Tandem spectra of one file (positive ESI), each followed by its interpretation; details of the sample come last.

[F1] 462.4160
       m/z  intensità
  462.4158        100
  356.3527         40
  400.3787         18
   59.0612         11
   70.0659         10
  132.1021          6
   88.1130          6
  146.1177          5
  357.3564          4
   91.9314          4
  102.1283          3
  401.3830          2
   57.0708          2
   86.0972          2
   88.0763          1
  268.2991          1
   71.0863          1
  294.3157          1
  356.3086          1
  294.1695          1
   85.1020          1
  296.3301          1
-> Ion formula probably C26H56NO5+. (p = 0.57). Retention 3.6 min.
Chance of each structure for C26H55NO5 [M+H]+: 0.22 CCCCCCCCCCCCCCCCN(CCOCCO)CCOCCOCCO (in silico); 0.78 none of these
Annotated peaks: 57.0708 C4H9+; 70.0659 C4H8N+; 88.1130 C5H14N+; 102.1283 C6H16N+; 132.1021 C6H14NO2+; 146.1177 C7H16NO2+; 356.3527 C22H46NO2+; 400.3787 C24H50NO3+ loss of C2H6O2; 462.4158 precursor

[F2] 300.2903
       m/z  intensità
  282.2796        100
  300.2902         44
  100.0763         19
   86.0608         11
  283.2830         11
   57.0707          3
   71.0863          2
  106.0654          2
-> Tentatively the lipid SPB 18:1;O2 (C18H37NO2, [M+H]+). (p = 0.58). Retention 3.6 min.
Annotated peaks: 86.0608 C4H8NO+; 100.0763 C5H10NO+; 282.2796 C18H36NO+ loss of H2O; 300.2902 precursor

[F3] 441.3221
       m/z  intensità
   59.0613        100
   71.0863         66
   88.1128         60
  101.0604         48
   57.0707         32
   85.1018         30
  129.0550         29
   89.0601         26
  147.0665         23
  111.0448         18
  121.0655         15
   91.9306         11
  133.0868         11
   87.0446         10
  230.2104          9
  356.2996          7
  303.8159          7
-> Ion formula C25H45O6+; adduct and structure open. This scan alone may not settle the call. (p = 0.97). Retention 3.6 min.
Annotated peaks: 57.0707 C4H9+; 71.0863 C5H11+; 85.1018 C6H13+; 87.0446 C4H7O2+; 101.0604 C5H9O2+; 111.0448 C6H7O2+; 121.0655 C8H9O+; 129.0550 C6H9O3+; 147.0665 C6H11O4+

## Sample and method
Organism: Homo sapiens
MS platform: Q-Exactive
Preparation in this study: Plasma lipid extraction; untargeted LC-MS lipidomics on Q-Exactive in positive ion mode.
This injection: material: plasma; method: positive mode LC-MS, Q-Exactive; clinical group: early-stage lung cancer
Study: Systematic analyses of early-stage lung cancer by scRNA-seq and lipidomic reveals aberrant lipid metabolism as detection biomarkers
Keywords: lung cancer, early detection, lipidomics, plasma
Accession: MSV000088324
